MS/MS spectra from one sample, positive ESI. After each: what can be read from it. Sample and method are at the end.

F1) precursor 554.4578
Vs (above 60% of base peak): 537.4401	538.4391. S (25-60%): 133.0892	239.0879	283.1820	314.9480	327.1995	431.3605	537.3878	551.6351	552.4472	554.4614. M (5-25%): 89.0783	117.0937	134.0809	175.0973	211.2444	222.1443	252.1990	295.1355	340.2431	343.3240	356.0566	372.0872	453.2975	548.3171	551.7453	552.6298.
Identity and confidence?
Composition C29H64NO8+; not identified further. This scan alone may not settle the call. Retention time: 7.6 min.

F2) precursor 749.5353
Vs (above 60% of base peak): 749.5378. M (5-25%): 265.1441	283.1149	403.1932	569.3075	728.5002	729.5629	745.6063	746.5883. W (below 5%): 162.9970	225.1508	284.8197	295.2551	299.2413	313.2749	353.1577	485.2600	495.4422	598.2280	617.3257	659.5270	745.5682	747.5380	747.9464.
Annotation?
Tentative composition C40H78O10P+. Retention time: 7.9 min.

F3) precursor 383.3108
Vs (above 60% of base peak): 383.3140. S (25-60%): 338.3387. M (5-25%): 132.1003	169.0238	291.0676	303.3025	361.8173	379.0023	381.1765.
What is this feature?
Composition C21H44NaO4+; not identified further. This ion alone may not settle the call. Retention time: 7.7 min.

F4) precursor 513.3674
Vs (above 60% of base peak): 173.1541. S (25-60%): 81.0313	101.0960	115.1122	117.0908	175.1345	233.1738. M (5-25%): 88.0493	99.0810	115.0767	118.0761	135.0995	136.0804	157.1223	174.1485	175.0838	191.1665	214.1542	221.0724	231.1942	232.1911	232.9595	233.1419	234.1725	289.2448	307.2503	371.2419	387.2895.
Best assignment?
Ranked ion formulas (unconfirmed): C31H49N2O4+, score 0.16. Retention time: 8.2 min.

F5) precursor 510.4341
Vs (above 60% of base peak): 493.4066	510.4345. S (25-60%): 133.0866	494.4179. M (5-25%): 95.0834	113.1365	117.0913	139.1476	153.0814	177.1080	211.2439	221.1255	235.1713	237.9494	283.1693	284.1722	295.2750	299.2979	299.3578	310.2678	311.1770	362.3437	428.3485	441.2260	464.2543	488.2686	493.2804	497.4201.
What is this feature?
Composition C27H60NO7+; not identified further. This scan alone may not settle the call. Retention time: 7.7 min.

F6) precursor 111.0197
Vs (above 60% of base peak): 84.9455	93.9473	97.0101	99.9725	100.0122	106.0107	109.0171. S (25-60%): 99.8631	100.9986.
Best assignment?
Tentative composition C2H8O3P+. This scan alone may not settle the call. Some main peaks are unassigned, so the spectrum may be mixed. Retention time: 7.8 min.

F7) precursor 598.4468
Vs (above 60% of base peak): 117.0911 [C6H13O2+]	173.1538 [C10H21O2+]. S (25-60%): 115.1124 [C7H15O+]	175.1308	231.1945 [C13H27O3+]	233.1739 [C12H25O4+]. M (5-25%): 97.0627	97.0921	101.0987	102.1020	116.9879	118.0941	135.1017 [C6H15O3+]	157.0991	157.1191	159.1342	173.1901 [C11H25O+]	174.1550	176.1367	191.1355	243.1836	249.2082 [C13H29O4+]	291.2122 [C22H27+]	366.2741	369.2684	407.2967 [C21H43O7+]	427.3033	429.2852.
Which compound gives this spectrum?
C30H64NO10+; most likely C30H60O10 as [M+NH4]+. No structure assigned. (p = 0.70). Retention time: 8.7 min.

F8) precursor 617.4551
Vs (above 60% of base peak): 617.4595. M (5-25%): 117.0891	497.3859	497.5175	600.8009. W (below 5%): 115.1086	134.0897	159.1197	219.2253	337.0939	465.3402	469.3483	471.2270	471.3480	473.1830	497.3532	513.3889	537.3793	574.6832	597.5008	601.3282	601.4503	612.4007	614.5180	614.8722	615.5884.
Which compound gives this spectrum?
Tentative composition C32H66NaO9+. This ion alone may not settle the call. Retention time: 7.9 min.

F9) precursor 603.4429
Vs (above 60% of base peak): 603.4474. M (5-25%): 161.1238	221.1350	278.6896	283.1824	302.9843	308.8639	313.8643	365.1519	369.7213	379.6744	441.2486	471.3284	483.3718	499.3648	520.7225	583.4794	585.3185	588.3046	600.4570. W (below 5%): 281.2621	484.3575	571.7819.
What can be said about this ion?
Composition C31H64NaO9+; not identified further. This ion alone may not settle the call. Retention time: 7.7 min.

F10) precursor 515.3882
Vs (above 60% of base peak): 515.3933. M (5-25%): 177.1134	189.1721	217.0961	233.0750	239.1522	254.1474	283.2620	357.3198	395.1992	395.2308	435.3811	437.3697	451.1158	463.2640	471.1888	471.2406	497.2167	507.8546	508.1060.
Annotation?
Tentative composition C27H56NaO7+. This ion alone may not settle the call. Some main peaks are unassigned, so the spectrum may be mixed. Retention time: 7.7 min.

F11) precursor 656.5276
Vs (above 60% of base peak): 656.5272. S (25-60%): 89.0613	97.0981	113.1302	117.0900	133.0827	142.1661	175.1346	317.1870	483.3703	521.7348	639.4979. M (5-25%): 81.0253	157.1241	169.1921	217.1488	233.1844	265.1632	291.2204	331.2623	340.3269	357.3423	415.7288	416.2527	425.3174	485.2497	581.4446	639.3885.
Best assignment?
Precursor loses NH3 to 639.4979. By mass alone: 157.1241 C9H17O2+, 89.0613 C4H9O2+. Retention time: 7.9 min.

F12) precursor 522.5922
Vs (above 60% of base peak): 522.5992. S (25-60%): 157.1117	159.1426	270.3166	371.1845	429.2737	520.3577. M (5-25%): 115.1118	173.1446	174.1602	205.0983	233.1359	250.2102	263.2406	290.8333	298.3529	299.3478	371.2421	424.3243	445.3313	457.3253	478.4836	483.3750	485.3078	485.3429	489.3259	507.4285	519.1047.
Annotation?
Tentative composition C36H76N+. This scan alone may not settle the call. Some main peaks are unassigned, so the spectrum may be mixed. Retention time: 8.1 min.

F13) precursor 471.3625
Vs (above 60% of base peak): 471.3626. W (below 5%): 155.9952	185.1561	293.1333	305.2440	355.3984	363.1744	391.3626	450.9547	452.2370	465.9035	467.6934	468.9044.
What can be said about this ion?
Tentative composition C25H52NaO6+. This ion alone may not settle the call. Retention time: 7.7 min.

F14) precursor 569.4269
Vs (above 60% of base peak): 115.1124 [C7H15O+]	117.0917 [C6H13O2+]	173.1531 [C10H21O2+]	175.1323 [C9H19O3+]. S (25-60%): 231.1949 [C13H27O3+]	233.1754 [C12H25O4+]	289.2359 [C16H33O4+]. M (5-25%): 81.0325 [C5H5O+]	115.0751 [C6H11O2+]	116.1345	117.0118	119.0933	174.1553	175.1077	185.1347 [C14H17+]	232.1748	249.2035 [C13H29O4+]	251.1789 [C19H23+]	307.2443 [C23H31+]	311.2178	331.2372	349.2598 [C18H37O6+]	365.3018	367.2585	371.2401	487.3207	538.4382	566.5656.
Annotation?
Tentative composition C29H61O10+. (p = 0.59). Retention time: 8.5 min.

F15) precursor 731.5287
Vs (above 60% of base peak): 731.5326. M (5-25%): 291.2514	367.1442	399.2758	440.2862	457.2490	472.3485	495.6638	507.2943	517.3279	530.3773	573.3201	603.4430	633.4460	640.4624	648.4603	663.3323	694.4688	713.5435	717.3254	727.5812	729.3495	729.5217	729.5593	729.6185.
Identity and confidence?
Tentative composition C38H76NaO11+. This ion alone may not settle the call. Retention time: 8.0 min.

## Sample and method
Species: Homo sapiens
Instrument: maXis
Preparation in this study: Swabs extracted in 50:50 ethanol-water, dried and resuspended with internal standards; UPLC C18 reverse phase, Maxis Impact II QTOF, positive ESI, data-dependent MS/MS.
Material: skin swab, armpit
Time: Week 3
Clinical group: healthy
Method: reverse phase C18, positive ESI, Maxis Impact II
Study: Lululemon clothes study
Tags: clothes, beauty
